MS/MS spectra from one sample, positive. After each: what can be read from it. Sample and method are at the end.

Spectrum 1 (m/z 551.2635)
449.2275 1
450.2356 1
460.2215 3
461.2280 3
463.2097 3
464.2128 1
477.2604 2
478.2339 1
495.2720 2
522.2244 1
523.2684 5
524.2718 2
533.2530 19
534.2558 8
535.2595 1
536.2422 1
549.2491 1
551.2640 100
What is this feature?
Ranked ion formulas (unconfirmed): C30H40NaO8+ 0.41; C27H39N2O10+ 0.16. Neutral losses: H2O to 533.2530, CO to 523.2684. tR 385 s.

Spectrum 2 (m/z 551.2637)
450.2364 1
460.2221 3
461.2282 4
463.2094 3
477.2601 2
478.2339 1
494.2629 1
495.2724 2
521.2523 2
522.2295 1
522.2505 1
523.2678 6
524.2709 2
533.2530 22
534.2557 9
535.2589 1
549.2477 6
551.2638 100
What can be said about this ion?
Ranked ion formulas (unconfirmed): C27H39N2O10+ 0.38. Neutral losses: H2O to 533.2530, CO to 523.2678. tR 386 s.

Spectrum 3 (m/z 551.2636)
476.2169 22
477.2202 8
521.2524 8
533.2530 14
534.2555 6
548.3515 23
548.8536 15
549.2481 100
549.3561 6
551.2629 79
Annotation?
Ranked ion formulas (unconfirmed): C30H40NaO8+ 0.23. Neutral losses: H2O to 533.2530. tR 388 s.

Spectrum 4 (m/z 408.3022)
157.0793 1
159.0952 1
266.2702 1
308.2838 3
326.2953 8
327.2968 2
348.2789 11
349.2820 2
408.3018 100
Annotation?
Ranked ion formulas (unconfirmed): C26H38N3O+ 0.25. Neutral losses: C2H4O2 to 348.2789. tR 388 s.

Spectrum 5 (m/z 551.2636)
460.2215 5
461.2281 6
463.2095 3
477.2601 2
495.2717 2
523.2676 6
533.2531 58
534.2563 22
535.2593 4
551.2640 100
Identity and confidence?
Ranked ion formulas (unconfirmed): C27H39N2O10+ 0.40. Neutral losses: H2O to 533.2531, CO to 523.2676. tR 401 s.

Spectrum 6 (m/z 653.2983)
466.2339 12
503.2407 11
521.2529 20
523.2635 15
538.2557 58
539.2624 42 [C32H35N4O4+ (loss of C5H6O3)]
540.2656 13
549.2491 28 [C33H33N4O4+ (loss of C4H8O3)]
550.2539 11
565.2451 38 [C33H33N4O5+ (loss of C4H8O2)]
566.2491 29
567.2586 19 [C33H35N4O5+ (loss of C4H6O2)]
611.2510 54 [C34H35N4O7+ (loss of C3H6)]
612.2528 17
650.4227 71
650.9238 51
651.4269 20
653.2982 100 [precursor]
What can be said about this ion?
Likely formula C37H40N4O7 ([M+H]+, ion C37H41N4O7+). Estimated probability 0.81. tR 430 s.

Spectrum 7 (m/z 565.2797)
265.2392 5
447.2132 4
449.2297 4
460.2225 4
461.2290 6
462.2346 3
477.2264 2 [C30H29N4O2+ (loss of C4H8O2)]
533.2530 58 [C33H33N4O3+ (loss of CH4O)]
534.2563 23
535.2602 5
537.2847 8 [C33H37N4O3+ (loss of CO)]
538.2875 3
547.2697 3 [C34H35N4O3+ (loss of H2O)]
562.3667 3
563.2643 4
565.2802 100 [precursor]
Which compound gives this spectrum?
Likely formula C34H36N4O4 ([M+H]+, ion C34H37N4O4+). Class: Tetrapyrroles and derivatives. A better scan would help confirm this. Estimated probability 0.75. tR 434 s.
Structure candidates for C34H36N4O4 [M+H]+, most likely first: C=Cc1c2[nH]c(c1C)C=C1NC(=C3c4[nH]c(c(C)c4C(=O)C3C(=O)OC)C=c3[nH]c(c(C=O)c3CC)=C2)C(CC)C1C 0.08 | C=Cc1c2[nH]c(c1C)C=C1NC(=C3c4[nH]c(c(C)c4C(=O)C3C=O)C=c3[nH]c(c(C)c3CC)=C2)C(CCC(=O)O)C1C 0.03 | not listed 0.89

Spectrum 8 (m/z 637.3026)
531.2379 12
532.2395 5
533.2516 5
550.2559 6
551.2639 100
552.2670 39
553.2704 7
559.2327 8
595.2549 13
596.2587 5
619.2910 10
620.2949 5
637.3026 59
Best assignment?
Ranked ion formulas (unconfirmed): C36H45O10+ 0.81. The first would be C36H44O10 as [M+H]+. Under C36H45O10+: fragments: 619.2910 C36H43O9+, 595.2549 C33H39O10+, 559.2327 C33H35O8+, 551.2639 C32H39O8+, 533.2516 C32H37O7+, 531.2379 C32H35O7+. Neutral losses: H2O to 619.2910, C3H6 to 595.2549. tR 440 s.

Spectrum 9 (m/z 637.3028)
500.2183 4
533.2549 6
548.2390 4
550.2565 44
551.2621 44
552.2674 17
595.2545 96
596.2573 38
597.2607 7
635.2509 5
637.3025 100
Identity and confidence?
Ranked ion formulas (unconfirmed): C29H50O13P+ 0.33. Neutral losses: C3H6 to 595.2545. tR 441 s.

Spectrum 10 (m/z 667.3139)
479.2406 8
480.2448 4
493.2572 7
537.2487 9
547.2328 5 [C33H31N4O4+ (loss of C5H12O3)]
549.2481 10 [C33H33N4O4+ (loss of C5H10O3)]
550.2531 8
551.2636 23 [C33H35N4O4+ (loss of C5H8O3)]
552.2715 100
553.2760 49
554.2802 11
579.2592 14 [C34H35N4O5+ (loss of C4H8O2)]
580.2628 6
581.2737 6 [C34H37N4O5+ (loss of C4H6O2)]
635.2868 5 [C37H39N4O6+ (loss of CH4O)]
667.3138 52 [precursor]
What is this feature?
Likely formula C38H42N4O7 ([M+H]+, ion C38H43N4O7+). Estimated probability 0.81. tR 443 s.

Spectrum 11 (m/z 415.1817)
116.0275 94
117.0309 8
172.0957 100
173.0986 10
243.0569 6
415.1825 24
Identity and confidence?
Ranked ion formulas (unconfirmed): C21H27N4O3S+ 0.19. tR 444 s.

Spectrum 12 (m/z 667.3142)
479.2404 9
480.2453 5 [C27H34N3O5+ (loss of C11H9NO2)]
493.2566 8
537.2473 8
547.2335 5 [C33H31N4O4+ (loss of C5H12O3)]
549.2476 11 [C33H33N4O4+ (loss of C5H10O3)]
550.2515 5
551.2631 21 [C33H35N4O4+ (loss of C5H8O3)]
552.2712 100
553.2759 51 [C33H37N4O4+ (loss of C5H6O3)]
554.2802 12
579.2597 14 [C34H35N4O5+ (loss of C4H8O2)]
580.2648 5
581.2740 6 [C34H37N4O5+ (loss of C4H6O2)]
635.2865 5 [C37H39N4O6+ (loss of CH4O)]
667.3134 48 [precursor]
Best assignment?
Likely formula C38H42N4O7 ([M+H]+, ion C38H43N4O7+). Estimated probability 0.81. tR 444 s.

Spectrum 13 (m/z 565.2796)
119.0601 7 [C7H7N2+]
133.0770 4 [C8H9N2+]
145.0789 10
157.0799 4
159.0961 6
171.0975 3
175.1290 4
183.0976 4
197.1141 3
477.2248 28 [C30H29N4O2+ (loss of C4H8O2)]
478.2290 12
537.2820 3 [C33H37N4O3+ (loss of CO)]
547.2681 5 [C34H35N4O3+ (loss of H2O)]
550.2557 50
551.2600 22
562.5330 14
563.5380 6
565.2790 100 [precursor]
Best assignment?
Likely formula C34H36N4O4 ([M+H]+, ion C34H37N4O4+). A better scan would help confirm this. Estimated probability 0.76. tR 445 s.
Structure candidates for C34H36N4O4 [M+H]+, most likely first: C=Cc1c2[nH]c(c1C)C=C1NC(=C(CC)C1C)C1=c3[nH]c(c(C)c3C(=O)C1C(=O)OC)=Cc1[nH]c(c(=CO)c1CC)=C2 0.11 | not listed 0.89

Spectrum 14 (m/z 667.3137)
479.2388 9
493.2589 7
537.2493 5
538.2522 5
549.2469 9 [C33H33N4O4+ (loss of C5H10O3)]
550.2576 9
551.2639 28 [C33H35N4O4+ (loss of C5H8O3)]
552.2718 100
553.2759 49
554.2792 15
565.2454 8 [C33H33N4O5+ (loss of C5H10O2)]
579.2596 14 [C34H35N4O5+ (loss of C4H8O2)]
580.2645 8
581.2736 7 [C34H37N4O5+ (loss of C4H6O2)]
635.2842 5 [C37H39N4O6+ (loss of CH4O)]
665.3021 5
665.4257 6
667.3148 66 [precursor]
Annotation?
Likely formula C38H42N4O7 ([M+H]+, ion C38H43N4O7+). Estimated probability 0.80. tR 447 s.

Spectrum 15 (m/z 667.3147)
479.2393 11
480.2456 9 [C27H34N3O5+ (loss of C11H9NO2)]
493.2544 10
549.2491 21 [C33H33N4O4+ (loss of C5H10O3)]
550.2545 16
551.2625 25 [C33H35N4O4+ (loss of C5H8O3)]
552.2708 100
553.2751 45
554.2781 18
565.2433 38 [C33H33N4O5+ (loss of C5H10O2)]
566.2503 19 [C35H36NO6+ (loss of C3H7N3O)]
579.2614 22 [C34H35N4O5+ (loss of C4H8O2)]
580.2677 17 [C36H38NO6+ (loss of C2H5N3O)]
581.2722 18 [C34H37N4O5+ (loss of C4H6O2)]
625.2618 9 [C35H37N4O7+ (loss of C3H6)]
665.3052 11
665.4339 15
667.3153 92 [precursor]
Identity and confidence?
Likely formula C38H42N4O7 ([M+H]+, ion C38H43N4O7+). Estimated probability 0.78. tR 449 s.

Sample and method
Sample origin: Cyanobacteria
MS platform: maXis
This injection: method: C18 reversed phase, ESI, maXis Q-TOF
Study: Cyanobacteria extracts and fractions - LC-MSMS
Keywords: Cyanobacteria
Accession: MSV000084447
